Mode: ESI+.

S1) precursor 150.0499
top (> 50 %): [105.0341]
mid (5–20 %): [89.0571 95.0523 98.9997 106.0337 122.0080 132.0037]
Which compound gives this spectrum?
Best ion formula, uncertain: C6H5N4O+. The selected precursor is its M+1 isotope peak. RT 12.5 min.

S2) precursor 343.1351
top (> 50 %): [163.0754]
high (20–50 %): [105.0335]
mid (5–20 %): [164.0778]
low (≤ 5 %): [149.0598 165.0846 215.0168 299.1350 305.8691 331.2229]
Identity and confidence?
Formula candidates: C11H23N2O10+ (score 0.22, explains 42%); C12H27N2O5S2+ (score 0.17, explains 52%). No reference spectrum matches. RT 12.7 min.

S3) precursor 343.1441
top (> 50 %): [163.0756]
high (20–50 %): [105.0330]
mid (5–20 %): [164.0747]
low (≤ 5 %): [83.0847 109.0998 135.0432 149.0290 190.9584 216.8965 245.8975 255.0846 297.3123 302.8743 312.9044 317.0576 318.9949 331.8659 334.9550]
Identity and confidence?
Formula candidates: C22H19N2O2+ (score 0.17, explains 34%). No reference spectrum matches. RT 12.9 min.

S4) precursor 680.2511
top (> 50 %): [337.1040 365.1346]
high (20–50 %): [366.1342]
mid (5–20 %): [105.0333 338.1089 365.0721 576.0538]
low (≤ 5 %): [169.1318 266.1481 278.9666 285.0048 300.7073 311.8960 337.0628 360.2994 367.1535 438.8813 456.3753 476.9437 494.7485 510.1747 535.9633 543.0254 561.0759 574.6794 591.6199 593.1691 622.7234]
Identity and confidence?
Best ion formula, uncertain: C35H35N8O5S+. The selected precursor is its M+1 isotope peak. RT 12.5 min.

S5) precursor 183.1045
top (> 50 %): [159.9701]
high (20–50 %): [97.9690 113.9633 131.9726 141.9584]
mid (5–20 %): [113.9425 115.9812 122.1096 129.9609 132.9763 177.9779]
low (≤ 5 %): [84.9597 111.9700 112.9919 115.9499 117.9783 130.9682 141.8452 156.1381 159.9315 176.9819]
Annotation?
Likely inorganic or metal-containing ion. RT 13.0 min.

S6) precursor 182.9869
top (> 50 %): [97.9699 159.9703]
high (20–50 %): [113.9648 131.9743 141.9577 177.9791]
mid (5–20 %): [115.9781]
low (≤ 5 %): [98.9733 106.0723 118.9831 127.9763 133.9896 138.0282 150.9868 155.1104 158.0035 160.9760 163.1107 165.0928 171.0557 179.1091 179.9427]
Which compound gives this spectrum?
Likely inorganic or metal-containing ion. RT 12.3 min.

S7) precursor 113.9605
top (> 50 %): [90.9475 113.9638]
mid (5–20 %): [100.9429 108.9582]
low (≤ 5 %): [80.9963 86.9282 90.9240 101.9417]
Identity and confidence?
Likely inorganic or metal-containing ion. RT 12.1 min.

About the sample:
Species: Homo sapiens
Instrument: maXis
Study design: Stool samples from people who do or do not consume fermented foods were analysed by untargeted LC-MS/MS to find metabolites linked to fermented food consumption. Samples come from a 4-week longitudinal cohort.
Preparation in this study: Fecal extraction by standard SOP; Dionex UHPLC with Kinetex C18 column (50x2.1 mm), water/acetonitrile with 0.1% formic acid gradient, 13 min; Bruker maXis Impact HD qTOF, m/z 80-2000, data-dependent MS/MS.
Material: feces
Dataset: Danone fermentation study
Repository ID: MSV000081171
